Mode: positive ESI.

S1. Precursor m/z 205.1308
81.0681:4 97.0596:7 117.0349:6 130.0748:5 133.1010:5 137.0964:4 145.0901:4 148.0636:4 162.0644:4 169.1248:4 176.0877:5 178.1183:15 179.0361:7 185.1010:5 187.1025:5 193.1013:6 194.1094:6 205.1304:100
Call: Tentative composition C10H18N2NaO+. This ion alone may not settle the call. Eluted at 290 s.

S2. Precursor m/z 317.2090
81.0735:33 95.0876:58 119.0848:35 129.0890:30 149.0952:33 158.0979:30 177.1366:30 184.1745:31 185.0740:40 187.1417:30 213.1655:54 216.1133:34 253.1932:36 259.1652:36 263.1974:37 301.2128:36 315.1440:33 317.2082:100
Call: The ion is C18H30NaO3+. This ion alone may not settle the call. Eluted at 291 s.

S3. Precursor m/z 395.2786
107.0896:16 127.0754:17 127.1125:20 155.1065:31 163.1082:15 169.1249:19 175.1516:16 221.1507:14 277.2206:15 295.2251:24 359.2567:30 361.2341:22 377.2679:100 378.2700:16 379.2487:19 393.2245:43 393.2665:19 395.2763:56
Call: Tentative composition C23H39O5+. Eluted at 293 s.

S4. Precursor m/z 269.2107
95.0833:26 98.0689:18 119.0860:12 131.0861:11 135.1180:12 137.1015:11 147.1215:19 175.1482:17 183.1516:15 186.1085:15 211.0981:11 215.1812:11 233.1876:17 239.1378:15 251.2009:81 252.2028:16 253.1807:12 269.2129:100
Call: The ion is C16H29O3+. Eluted at 295 s.

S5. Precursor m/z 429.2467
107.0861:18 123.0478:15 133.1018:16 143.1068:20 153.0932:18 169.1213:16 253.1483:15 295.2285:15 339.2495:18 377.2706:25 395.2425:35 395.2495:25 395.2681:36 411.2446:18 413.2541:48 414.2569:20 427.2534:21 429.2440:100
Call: Low-mass fragments fit 133.1018 C10H13+, 107.0861 C8H11+. Eluted at 295 s.

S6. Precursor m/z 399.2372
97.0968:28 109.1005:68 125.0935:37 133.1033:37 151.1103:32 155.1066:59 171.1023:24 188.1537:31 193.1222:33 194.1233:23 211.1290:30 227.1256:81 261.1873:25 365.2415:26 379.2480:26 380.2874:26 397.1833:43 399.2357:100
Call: Tentative composition C21H35O7+. Eluted at 296 s.

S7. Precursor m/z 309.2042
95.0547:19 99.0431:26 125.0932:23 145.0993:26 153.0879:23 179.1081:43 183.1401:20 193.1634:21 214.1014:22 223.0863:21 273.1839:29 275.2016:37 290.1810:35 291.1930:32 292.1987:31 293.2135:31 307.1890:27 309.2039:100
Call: Tentative composition C18H29O4+. This scan alone may not settle the call. Eluted at 298 s.

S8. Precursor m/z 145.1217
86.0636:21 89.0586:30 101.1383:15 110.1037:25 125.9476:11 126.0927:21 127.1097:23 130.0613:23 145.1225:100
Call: Tentative composition C8H17O2+. Eluted at 300 s.

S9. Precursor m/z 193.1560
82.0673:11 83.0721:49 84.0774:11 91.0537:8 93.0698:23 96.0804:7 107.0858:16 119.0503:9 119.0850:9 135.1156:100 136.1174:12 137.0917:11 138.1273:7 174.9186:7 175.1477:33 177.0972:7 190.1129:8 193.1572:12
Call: Low-mass fragments fit 138.1273 C9H16N+, 119.0850 C9H11+. Eluted at 301 s.

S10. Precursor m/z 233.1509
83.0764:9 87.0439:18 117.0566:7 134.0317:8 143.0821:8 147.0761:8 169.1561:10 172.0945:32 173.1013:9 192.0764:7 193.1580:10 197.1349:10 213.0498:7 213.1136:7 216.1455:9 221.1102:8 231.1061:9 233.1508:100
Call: Low-mass fragments fit 147.0761 C5H11N2O3+, 87.0439 C4H7O2+. Eluted at 301 s.

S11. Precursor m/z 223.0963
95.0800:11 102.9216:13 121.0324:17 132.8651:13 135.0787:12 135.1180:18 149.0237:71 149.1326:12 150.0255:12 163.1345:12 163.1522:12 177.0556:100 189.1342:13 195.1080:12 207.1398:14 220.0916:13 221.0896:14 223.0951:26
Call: Likely formula C12H14O4 ([M+H]+, ion C12H15O4+). Eluted at 302 s.

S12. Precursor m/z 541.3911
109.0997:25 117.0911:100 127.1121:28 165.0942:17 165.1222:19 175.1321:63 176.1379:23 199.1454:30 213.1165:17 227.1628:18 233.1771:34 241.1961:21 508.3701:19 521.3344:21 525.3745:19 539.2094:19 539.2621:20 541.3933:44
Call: Low-mass fragments fit 165.1222 C6H17N2O3+. Eluted at 304 s.

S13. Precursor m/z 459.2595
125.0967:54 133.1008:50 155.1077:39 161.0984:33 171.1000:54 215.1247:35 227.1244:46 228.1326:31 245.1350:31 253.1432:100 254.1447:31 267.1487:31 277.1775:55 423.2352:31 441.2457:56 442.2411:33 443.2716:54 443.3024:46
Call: Low-mass fragments fit 155.1077 C9H15O2+, 133.1008 C10H13+, 125.0967 C8H13O+. Eluted at 305 s.

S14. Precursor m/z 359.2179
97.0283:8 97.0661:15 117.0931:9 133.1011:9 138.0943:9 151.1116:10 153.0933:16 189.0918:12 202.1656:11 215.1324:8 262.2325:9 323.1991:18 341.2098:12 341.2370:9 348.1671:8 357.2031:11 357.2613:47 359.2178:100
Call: Low-mass fragments fit 133.1011 C10H13+. Eluted at 306 s.

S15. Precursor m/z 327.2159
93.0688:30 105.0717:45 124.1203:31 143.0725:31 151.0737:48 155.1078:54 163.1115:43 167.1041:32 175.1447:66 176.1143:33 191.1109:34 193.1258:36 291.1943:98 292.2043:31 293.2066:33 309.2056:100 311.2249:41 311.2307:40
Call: Tentative composition C18H31O5+. Some main peaks are unassigned, so the spectrum may be mixed. Eluted at 309 s.

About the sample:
Organism: Homo sapiens
Acquired on: maXis
Sample metadata: material: house floor surface swab
Title: Amazon urbanization skin and environmental samples
